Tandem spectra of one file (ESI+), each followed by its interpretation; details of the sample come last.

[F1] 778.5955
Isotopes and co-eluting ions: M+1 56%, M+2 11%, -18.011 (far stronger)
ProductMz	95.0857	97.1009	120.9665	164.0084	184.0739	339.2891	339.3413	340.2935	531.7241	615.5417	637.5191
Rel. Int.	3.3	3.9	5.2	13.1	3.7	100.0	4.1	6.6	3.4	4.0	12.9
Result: Best ion formula, uncertain: C42H85NO9P+. It comes off at 13.7 min. CE 30.
Annotated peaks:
  339.2891 = C21H39O3+

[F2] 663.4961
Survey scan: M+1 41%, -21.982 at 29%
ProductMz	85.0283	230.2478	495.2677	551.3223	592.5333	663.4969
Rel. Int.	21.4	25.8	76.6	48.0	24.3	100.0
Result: Ion formula C41H68NaO5+; adduct and structure open. This ion alone may not settle the call. Some main peaks are unassigned, so the spectrum may be mixed. It comes off at 13.7 min. CE 30.

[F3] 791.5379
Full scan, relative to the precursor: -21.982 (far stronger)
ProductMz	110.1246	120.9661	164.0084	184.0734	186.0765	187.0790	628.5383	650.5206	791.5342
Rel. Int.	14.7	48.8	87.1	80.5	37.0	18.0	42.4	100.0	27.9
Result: Best ion formula, uncertain: C43H78NNaO8P+. What was isolated is the M+1 isotope of that ion. It comes off at 13.7 min. CE 30.

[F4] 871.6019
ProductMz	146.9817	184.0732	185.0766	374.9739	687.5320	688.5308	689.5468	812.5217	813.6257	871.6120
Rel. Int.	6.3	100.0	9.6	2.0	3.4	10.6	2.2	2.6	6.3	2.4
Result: Best ion formula, uncertain: C49H86NNaO8P+. What was isolated is the M+1 isotope of that ion. The spectrum may be mixed. It comes off at 13.7 min. CE 30.

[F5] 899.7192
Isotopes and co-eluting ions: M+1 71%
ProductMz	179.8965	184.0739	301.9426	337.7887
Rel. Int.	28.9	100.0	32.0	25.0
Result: Best ion formula, uncertain: C51H100N2O8P+. A better scan would help confirm this. It comes off at 13.7 min. CE 30.

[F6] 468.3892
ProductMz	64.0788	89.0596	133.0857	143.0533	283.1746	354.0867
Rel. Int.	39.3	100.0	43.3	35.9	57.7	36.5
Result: Likely formula C24H50O7 ([M+NH4]+, ion C24H54NO7+). Class: Organooxygen compounds. It comes off at 13.7 min. CE 30.
Ranked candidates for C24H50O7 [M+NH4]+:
  Hexaethylene glycol monododecyl ether, CCCCCCCCCCCCOCCOCCOCCOCCOCCOCCO, p=0.14
  CCCCCCCCCCC(C)OCCOCCOCCOCCOCCOCCO (in silico), p=0.10
  CC(C)CC(C)CC(CC(C)C)OCCOCCOCCOCCOCCOCCO, p=0.05
  not listed, p=0.71
Annotated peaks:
  283.1746 = C12H27O7+

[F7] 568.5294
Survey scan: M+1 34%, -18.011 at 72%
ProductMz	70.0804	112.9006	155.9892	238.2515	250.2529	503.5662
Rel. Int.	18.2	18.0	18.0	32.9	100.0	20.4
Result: A weak lead: Cer 35:1;O3, C35H69NO4, [M+H]+. It comes off at 13.7 min. CE 30.
Annotated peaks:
  238.2515 = C16H32N+
  250.2529 = C17H32N+

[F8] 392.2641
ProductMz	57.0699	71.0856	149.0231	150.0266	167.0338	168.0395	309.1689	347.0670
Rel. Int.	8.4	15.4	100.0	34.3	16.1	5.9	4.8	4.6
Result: Best ion formula, uncertain: C19H38NO7+. This spectrum alone may not be enough to confirm it. The spectrum may be mixed. It comes off at 13.7 min. CE 30.
Annotated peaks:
  57.0699 = C4H9+
  71.0856 = C5H11+
  149.0231 = C8H5O3+
  167.0338 = C8H7O4+

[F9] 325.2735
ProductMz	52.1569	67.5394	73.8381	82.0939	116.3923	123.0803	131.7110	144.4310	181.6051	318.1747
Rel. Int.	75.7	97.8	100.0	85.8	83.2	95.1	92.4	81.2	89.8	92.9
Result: Best ion formula, uncertain: C20H37O3+. May be an in-source fragment. Some main peaks are unassigned, so the spectrum may be mixed. The spectrum may be mixed. It comes off at 13.7 min. CE 30.

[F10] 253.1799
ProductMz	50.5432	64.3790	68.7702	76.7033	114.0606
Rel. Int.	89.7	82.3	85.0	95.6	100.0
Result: Best ion formula, uncertain: C15H25O3+. A better scan would help confirm this. Some main peaks are unassigned, so the spectrum may be mixed. The spectrum may be mixed. It comes off at 13.7 min. CE 30.

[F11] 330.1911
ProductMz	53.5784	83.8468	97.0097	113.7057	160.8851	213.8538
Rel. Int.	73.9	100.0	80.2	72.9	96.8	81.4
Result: Best ion formula, uncertain: C16H28NO6+. A better scan would help confirm this. Some main peaks are unassigned, so the spectrum may be mixed. The spectrum may be mixed. It comes off at 13.7 min. CE 30.

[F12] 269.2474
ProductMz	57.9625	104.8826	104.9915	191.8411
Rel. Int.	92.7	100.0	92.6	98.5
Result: Best ion formula, uncertain: C17H33O2+. Some main peaks are unassigned, so the spectrum may be mixed. The spectrum may be mixed. It comes off at 13.7 min. CE 30.

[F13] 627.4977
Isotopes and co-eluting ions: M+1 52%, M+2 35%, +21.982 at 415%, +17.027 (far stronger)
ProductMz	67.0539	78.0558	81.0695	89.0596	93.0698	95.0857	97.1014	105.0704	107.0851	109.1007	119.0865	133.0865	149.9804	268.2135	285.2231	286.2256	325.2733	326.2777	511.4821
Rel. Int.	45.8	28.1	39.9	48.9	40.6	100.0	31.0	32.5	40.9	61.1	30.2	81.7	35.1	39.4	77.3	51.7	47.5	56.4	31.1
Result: Best ion formula, uncertain: C40H67O5+. It comes off at 13.7 min. CE 30.
Annotated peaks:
  67.0539 = C5H7+
  81.0695 = C6H9+
  93.0698 = C7H9+
  95.0857 = C7H11+
  97.1014 = C7H13+
  105.0704 = C8H9+
  107.0851 = C8H11+
  109.1007 = C8H13+
  325.2733 = C20H37O3+

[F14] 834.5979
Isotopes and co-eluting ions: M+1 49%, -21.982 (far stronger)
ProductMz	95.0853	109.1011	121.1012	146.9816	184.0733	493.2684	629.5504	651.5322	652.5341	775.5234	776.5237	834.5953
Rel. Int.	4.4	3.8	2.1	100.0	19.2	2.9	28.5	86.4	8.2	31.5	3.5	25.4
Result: Best ion formula, uncertain: C46H86NNaO8P+. Class: Glycerophospholipids. It comes off at 13.7 min. CE 30.
Annotated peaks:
  95.0853 = C7H11+
  146.9816 = C2H5NaO4P+
  629.5504 = C41H73O4+
  775.5234 = C43H77NaO8P+
  834.5953 = precursor

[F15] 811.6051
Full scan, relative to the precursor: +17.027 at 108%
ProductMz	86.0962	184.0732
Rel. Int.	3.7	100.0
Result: Probably PC 38:4, C46H84NO8P, as [M+H]+. What was isolated is the M+1 isotope of that ion. It comes off at 13.7 min. CE 30.

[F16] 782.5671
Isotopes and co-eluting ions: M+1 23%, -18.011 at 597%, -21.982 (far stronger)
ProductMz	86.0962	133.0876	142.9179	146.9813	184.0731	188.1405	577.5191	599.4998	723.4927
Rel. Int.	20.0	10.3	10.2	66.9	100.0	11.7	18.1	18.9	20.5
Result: Best ion formula, uncertain: C42H82NNaO8P+. Class: Glycerophospholipids. It comes off at 13.7 min. CE 30.
Annotated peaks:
  86.0962 = C5H12N+
  146.9813 = C2H5NaO4P+
  188.1405 = C11H19NNa+
  577.5191 = C37H69O4+
  599.4998 = C37H68NaO4+
  723.4927 = C39H73NaO8P+

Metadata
Organism: Caenorhabditis elegans
Acquired on: Thermo Orbitrap ID-X Tribrid
Time: day 1 adult
Material: whole worms (day 1 adults)
Method: positive mode lipidomics, C18
Genotype: wild type
Medium: NGM plates with OP50, 51 mM NaCl
Sample: sample source: C.Elegans tissue
Study: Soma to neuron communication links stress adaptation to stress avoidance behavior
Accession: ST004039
